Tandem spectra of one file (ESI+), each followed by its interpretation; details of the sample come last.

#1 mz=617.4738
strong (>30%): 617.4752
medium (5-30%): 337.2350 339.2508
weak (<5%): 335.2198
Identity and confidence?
Tentative composition C36H66NaO6+. tR 486 s.
Fragment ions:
- 335.2198 = C18H32NaO4+
- 337.2350 = C18H34NaO4+
- 339.2508 = C18H36NaO4+
- 617.4752 = precursor

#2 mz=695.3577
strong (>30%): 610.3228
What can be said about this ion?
Tentative composition C35H57N2O8P2+. Another ion of the same compound would help confirm this. tR 492 s.

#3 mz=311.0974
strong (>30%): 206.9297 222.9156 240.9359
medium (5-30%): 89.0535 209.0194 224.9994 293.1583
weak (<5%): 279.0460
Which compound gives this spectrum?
Likely siloxane background ion. This scan alone may not settle the call. tR 494 s.

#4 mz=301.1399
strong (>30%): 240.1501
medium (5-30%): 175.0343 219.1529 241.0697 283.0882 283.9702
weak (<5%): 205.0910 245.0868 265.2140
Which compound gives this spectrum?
The ion is C16H22NaO4+. Another ion of the same compound would help confirm this. tR 470 s.

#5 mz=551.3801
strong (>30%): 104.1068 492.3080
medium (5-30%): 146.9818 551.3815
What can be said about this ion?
Neutral losses: C3H9N to 492.3080. By mass alone: 104.1068 C5H14NO+. tR 461 s.

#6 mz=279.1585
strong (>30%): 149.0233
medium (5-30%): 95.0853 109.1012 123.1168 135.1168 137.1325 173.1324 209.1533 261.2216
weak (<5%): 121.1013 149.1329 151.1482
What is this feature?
C16H23O4+; most likely C16H22O4 as [M+H]+. No structure assigned. Class: Benzene and substituted derivatives. tR 494 s.
Fragment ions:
- 95.0853 = C7H11+
- 109.1012 = C8H13+
- 121.1013 = C9H13+
- 123.1168 = C9H15+
- 135.1168 = C10H15+
- 137.1325 = C10H17+
- 149.0233 = C8H5O3+
- 149.1329 = C11H17+
- 151.1482 = C11H19+
- 173.1324 = C13H17+
- 209.1533 = C13H21O2+ (C3H2O2 lost)
Ranked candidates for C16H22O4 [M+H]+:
- Dibutyl phthalate, CCCCOC(=O)c1ccccc1C(=O)OCCCC: 0.30
- Diisobutyl phthalate, CC(C)COC(=O)c1ccccc1C(=O)OCC(C)C: 0.10
- MEHP, CCCCC(CC)COC(=O)c1ccccc1C(=O)O: 0.04
- other: 0.56

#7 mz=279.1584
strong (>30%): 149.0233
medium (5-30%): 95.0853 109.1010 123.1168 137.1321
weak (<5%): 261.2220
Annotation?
C16H23O4+; most likely C16H22O4 as [M+H]+. No structure assigned. Class: Benzene and substituted derivatives. tR 461 s.
Fragment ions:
- 95.0853 = C7H11+
- 109.1010 = C8H13+
- 123.1168 = C9H15+
- 137.1321 = C10H17+
- 149.0233 = C8H5O3+
Ranked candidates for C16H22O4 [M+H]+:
- Dibutyl phthalate, CCCCOC(=O)c1ccccc1C(=O)OCCCC: 0.30
- Diisobutyl phthalate, CC(C)COC(=O)c1ccccc1C(=O)OCC(C)C: 0.07
- MEHP, CCCCC(CC)COC(=O)c1ccccc1C(=O)O: 0.05
- other: 0.58

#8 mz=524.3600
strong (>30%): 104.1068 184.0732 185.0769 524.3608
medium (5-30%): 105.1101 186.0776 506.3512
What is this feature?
Tentative composition C26H53NO7P+. Class: Glycerophospholipids. The selected precursor is its M+2 isotope peak. tR 466 s.

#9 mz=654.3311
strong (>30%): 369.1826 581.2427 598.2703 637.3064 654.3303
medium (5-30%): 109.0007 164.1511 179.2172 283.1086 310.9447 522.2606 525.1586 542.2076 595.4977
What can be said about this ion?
Tentative composition C33H54NO8P2+. This scan alone may not settle the call. tR 490 s.
Fragment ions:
- 283.1086 = C14H20O4P+
- 369.1826 = C19H30O5P+
- 542.2076 = C25H38NO8P2+
- 581.2427 = C29H43O8P2+ (C4H11N lost)
- 598.2703 = C29H46NO8P2+ (C4H8 lost)
- 637.3064 = C33H51O8P2+ (NH3 lost)
- 654.3303 = precursor

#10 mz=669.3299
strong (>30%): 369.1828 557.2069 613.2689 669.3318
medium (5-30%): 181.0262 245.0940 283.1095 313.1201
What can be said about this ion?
Tentative formulas, best first: C34H55O9P2+ (score 0.24, explains 100%). Neutral losses: C4H8 to 613.2689. tR 499 s.

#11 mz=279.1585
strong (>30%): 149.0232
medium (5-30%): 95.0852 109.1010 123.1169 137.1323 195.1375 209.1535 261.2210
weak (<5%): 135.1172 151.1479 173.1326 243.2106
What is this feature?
C16H23O4+; most likely C16H22O4 as [M+H]+. No structure assigned. Class: Benzene and substituted derivatives. tR 484 s.
Fragment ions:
- 95.0852 = C7H11+
- 109.1010 = C8H13+
- 123.1169 = C9H15+
- 135.1172 = C10H15+
- 137.1323 = C10H17+
- 149.0232 = C8H5O3+
- 151.1479 = C11H19+
- 173.1326 = C13H17+
- 195.1375 = C12H19O2+ (C4H4O2 lost)
- 209.1535 = C13H21O2+ (C3H2O2 lost)
Ranked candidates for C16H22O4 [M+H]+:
- Dibutyl phthalate, CCCCOC(=O)c1ccccc1C(=O)OCCCC: 0.30
- Diisobutyl phthalate, CC(C)COC(=O)c1ccccc1C(=O)OCC(C)C: 0.07
- MEHP, CCCCC(CC)COC(=O)c1ccccc1C(=O)O: 0.05
- other: 0.58

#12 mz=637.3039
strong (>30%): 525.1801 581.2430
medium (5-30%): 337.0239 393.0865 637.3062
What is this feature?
Tentative formulas, best first: C27H50NaO15+ (score 0.40, explains 100%). Neutral losses: C4H8 to 581.2430. tR 499 s.

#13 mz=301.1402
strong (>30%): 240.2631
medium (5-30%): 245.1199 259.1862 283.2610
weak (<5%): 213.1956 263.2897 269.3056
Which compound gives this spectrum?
The ion is C16H22NaO4+. Another ion of the same compound would help confirm this. tR 502 s.

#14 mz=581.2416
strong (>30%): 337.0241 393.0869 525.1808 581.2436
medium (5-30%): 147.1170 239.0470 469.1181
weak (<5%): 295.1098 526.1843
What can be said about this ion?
Neutral losses: C4H8 to 525.1808. By mass alone: 147.1170 C11H15+. tR 473 s.

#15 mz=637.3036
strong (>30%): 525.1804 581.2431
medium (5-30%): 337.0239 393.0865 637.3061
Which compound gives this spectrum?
Tentative composition C33H51O8P2+. Another ion of the same compound would help confirm this. tR 476 s.
Fragment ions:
- 337.0239 = C11H15O8P2+
- 393.0865 = C15H23O8P2+
- 525.1804 = C25H35O8P2+
- 581.2431 = C29H43O8P2+ (C4H8 lost)
- 637.3061 = precursor

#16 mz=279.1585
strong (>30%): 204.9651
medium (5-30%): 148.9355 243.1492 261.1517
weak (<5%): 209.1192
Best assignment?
The ion is C16H23O4+. This scan alone may not settle the call. Some main peaks are unassigned, so the spectrum may be mixed. tR 485 s.

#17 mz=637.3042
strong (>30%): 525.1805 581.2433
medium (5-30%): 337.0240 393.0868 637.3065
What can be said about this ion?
Tentative composition C33H51O8P2+. Another ion of the same compound would help confirm this. tR 487 s.
Fragment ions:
- 337.0240 = C11H15O8P2+
- 393.0868 = C15H23O8P2+
- 525.1805 = C25H35O8P2+
- 581.2433 = C29H43O8P2+ (C4H8 lost)
- 637.3065 = precursor

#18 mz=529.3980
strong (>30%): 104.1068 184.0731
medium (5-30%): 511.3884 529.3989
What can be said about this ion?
Tentative formulas, best first: C25H58N2O7P+ (score 0.21, explains 100%). Neutral losses: H2O to 511.3884. By mass alone: 104.1068 C5H14NO+. tR 471 s.

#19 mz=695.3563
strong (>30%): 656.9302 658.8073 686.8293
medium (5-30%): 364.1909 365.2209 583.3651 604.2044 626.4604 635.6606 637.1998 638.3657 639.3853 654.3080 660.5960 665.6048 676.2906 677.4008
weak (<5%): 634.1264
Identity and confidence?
Tentative composition C35H57N2O8P2+. Another ion of the same compound would help confirm this. Some main peaks are unassigned, so the spectrum may be mixed. tR 481 s.

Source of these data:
Organism or sample type: Homo sapiens
MS platform: LTQ Velos ETD
Run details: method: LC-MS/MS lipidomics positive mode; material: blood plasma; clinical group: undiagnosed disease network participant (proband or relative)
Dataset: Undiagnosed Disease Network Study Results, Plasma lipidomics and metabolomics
